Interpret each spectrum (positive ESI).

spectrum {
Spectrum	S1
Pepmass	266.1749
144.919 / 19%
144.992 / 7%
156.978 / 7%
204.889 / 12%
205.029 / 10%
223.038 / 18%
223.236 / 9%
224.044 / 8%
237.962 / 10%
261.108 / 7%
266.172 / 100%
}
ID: Ion formula C13H25NNaO3+; adduct and structure open. This ion alone may not settle the call. tR 3.4 min.

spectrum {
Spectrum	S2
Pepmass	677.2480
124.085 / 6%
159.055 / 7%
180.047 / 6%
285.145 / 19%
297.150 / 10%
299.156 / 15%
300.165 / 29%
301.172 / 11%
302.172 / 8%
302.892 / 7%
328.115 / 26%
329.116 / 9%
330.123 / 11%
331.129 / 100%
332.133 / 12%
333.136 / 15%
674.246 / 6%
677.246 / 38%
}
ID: Ranked ion formulas (unconfirmed): C30H47O13P2+ (90% of fragment height). tR 3.5 min.

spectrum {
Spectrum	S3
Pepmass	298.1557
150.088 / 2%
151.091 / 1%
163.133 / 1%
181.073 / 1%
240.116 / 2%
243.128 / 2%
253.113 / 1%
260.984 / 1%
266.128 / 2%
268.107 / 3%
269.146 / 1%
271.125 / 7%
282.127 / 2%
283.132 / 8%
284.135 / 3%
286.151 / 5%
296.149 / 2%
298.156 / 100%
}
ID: Best ion formula, uncertain: C17H20N3O2+. A better scan would help confirm this. tR 2.7 min.

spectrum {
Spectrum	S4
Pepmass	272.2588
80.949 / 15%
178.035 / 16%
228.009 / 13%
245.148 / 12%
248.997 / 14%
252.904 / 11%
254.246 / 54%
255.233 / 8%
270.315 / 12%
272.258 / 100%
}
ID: Ion formula C16H34NO2+; adduct and structure open. tR 3.8 min.

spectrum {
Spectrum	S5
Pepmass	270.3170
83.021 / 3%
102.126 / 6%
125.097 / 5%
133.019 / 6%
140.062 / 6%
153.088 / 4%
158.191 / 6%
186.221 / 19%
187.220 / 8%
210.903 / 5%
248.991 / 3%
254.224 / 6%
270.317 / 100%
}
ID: Ion formula C18H40N+; adduct and structure open. A better scan would help confirm this. tR 4.1 min.

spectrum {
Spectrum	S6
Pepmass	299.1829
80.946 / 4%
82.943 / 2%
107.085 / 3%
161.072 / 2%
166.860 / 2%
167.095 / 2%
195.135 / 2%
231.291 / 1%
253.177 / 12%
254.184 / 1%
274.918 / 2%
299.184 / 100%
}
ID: Mass differences fit CH2O2 to 253.177. Fragments with one fitting formula: 107.085 C8H11+. tR 4.2 min.

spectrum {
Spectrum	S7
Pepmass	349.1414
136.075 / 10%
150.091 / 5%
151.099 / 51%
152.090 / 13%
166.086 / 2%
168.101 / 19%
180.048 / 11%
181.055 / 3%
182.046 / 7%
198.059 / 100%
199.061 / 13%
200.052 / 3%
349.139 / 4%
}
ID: Best ion formula, uncertain: C20H22NaO4+. This ion alone may not settle the call. Much of the strong signal is not assigned to this ion. tR 2.8 min.

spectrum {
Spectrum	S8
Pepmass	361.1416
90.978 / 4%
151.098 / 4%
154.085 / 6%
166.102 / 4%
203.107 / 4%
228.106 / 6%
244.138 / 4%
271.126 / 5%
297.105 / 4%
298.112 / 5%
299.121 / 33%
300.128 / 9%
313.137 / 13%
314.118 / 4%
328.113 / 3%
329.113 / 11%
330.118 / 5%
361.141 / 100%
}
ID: Mass differences fit CH4O to 329.113, CH4S to 313.137. tR 3.0 min.

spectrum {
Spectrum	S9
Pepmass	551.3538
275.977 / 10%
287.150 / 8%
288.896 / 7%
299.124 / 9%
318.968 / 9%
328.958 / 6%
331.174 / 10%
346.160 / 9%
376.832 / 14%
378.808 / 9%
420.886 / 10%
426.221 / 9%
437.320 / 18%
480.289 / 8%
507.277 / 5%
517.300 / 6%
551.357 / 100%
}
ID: Ion formula C29H52NaO8+; adduct and structure open. This ion alone may not settle the call. tR 4.8 min.

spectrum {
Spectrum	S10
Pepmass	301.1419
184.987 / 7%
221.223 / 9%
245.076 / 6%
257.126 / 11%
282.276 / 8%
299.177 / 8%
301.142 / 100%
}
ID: Best ion formula, uncertain: C16H22NaO4+. A better scan would help confirm this. tR 4.7 min.

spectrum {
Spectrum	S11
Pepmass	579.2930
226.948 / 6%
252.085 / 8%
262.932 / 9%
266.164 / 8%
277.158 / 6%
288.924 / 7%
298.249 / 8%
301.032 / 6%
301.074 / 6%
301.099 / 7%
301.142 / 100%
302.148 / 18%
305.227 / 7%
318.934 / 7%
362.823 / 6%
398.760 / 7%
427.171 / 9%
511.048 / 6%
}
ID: Best ion formula, uncertain: C32H44NaO8+. A better scan would help confirm this. (p = 0.87). tR 4.7 min.
Peaks: 305.227: C23H29+ | 277.158: C20H21O+

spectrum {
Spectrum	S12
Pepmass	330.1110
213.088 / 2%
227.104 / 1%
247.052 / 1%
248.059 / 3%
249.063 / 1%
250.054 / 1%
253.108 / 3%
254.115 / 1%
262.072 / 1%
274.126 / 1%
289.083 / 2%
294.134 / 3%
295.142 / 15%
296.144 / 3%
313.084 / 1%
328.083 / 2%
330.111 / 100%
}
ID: Best ion formula, uncertain: C16H17ClN5O+. (p = 0.63). tR 3.0 min.
Peaks: 330.111: precursor | 313.084: C16H14ClN4O+ loss of NH3 | 294.134: C16H16N5O+ loss of HCl | 289.083: C14H14ClN4O+ loss of C2H3N | 262.072: C13H13ClN3O+ loss of C3H4N2 | 253.108: C14H13N4O+ loss of C2H4ClN | 248.059: C12H11ClN3O+ loss of C4H6N2

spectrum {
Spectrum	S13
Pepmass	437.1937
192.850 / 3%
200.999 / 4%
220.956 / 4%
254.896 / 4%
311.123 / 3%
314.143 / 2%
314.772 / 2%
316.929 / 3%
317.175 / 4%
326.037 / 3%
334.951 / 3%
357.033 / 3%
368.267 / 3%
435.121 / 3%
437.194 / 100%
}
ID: Best ion formula, uncertain: C24H30NaO6+. This ion alone may not settle the call. tR 4.1 min.

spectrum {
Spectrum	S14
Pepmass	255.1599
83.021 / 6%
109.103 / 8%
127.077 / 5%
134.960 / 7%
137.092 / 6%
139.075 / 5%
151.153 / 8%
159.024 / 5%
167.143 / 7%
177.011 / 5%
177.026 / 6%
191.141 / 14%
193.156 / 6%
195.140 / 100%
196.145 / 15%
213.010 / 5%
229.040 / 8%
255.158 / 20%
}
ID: Ion formula C14H23O4+; adduct and structure open. A better scan would help confirm this. tR 3.7 min.

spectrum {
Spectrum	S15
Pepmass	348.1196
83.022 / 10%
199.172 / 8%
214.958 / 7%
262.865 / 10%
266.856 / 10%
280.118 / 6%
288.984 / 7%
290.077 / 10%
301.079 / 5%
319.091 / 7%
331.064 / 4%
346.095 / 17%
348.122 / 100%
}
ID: Best ion formula, uncertain: C21H18NO4+. A better scan would help confirm this. tR 2.5 min.

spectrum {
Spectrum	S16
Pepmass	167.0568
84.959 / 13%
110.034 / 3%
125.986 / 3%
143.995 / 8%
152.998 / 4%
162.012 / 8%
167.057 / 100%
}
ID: Best ion formula, uncertain: C6H7N4O2+. tR 0.8 min.

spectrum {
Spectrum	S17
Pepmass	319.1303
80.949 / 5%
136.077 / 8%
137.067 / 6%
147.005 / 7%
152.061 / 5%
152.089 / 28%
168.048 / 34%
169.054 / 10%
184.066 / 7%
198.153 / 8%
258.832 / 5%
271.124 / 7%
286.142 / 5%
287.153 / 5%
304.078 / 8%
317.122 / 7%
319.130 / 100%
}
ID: Ion formula C19H20NaO3+; adduct and structure open. This ion alone may not settle the call. tR 2.6 min.

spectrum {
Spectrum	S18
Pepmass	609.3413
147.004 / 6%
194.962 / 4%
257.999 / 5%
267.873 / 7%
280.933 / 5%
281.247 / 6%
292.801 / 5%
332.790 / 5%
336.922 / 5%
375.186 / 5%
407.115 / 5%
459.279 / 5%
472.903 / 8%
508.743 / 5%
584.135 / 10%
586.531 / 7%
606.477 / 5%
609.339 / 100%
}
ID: Ion formula C34H50NaO8+; adduct and structure open. This ion alone may not settle the call. tR 4.9 min.

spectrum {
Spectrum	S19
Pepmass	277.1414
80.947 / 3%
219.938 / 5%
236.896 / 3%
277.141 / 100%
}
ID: Best ion formula, uncertain: C16H21O4+. A better scan would help confirm this. tR 3.7 min.

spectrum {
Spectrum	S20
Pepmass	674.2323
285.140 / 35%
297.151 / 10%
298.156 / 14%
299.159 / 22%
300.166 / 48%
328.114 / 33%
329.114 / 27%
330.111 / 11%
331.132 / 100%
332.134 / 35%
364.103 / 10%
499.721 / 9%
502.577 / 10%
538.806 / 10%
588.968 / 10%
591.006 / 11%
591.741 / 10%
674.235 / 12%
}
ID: Ranked ion formulas (unconfirmed): C29H40NO17+ (71% of fragment height). tR 3.5 min.

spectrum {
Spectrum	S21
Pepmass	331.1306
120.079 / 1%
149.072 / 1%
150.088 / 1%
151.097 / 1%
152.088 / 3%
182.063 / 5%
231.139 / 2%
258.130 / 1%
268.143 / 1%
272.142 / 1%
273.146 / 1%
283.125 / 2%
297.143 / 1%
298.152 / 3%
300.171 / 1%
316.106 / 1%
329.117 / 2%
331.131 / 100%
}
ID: Mass differences fit H2S to 297.143, CH4S to 283.125. tR 2.8 min.

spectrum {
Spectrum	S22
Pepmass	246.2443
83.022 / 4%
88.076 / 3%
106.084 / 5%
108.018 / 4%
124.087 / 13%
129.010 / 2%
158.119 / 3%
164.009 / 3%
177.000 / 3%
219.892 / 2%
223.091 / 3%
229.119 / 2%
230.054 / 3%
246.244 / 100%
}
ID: Best ion formula, uncertain: C14H32NO2+. tR 3.3 min.

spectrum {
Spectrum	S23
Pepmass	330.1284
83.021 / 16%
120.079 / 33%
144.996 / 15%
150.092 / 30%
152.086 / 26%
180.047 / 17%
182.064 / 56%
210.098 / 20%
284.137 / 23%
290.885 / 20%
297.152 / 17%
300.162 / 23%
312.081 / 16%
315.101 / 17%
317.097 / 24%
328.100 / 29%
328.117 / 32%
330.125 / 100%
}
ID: Tentatively Ufiprazole, COc1ccc2nc(SCc3ncc(C)c(OC)c3C)[nH]c2c1 (C17H19N3O2S, [M+H]+). tR 2.9 min.

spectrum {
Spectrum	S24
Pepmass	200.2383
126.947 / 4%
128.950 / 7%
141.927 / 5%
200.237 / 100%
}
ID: Best ion formula, uncertain: C13H30N+. tR 3.5 min.

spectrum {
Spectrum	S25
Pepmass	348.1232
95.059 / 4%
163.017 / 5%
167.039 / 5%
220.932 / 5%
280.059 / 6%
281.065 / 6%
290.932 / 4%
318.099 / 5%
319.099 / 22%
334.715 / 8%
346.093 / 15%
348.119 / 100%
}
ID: Best ion formula, uncertain: C21H18NO4+. A better scan would help confirm this. tR 2.5 min.

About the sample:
Species: Homo sapiens
Acquired on: maXis
Run type: standard
Data set: DrugMetabolism
Repository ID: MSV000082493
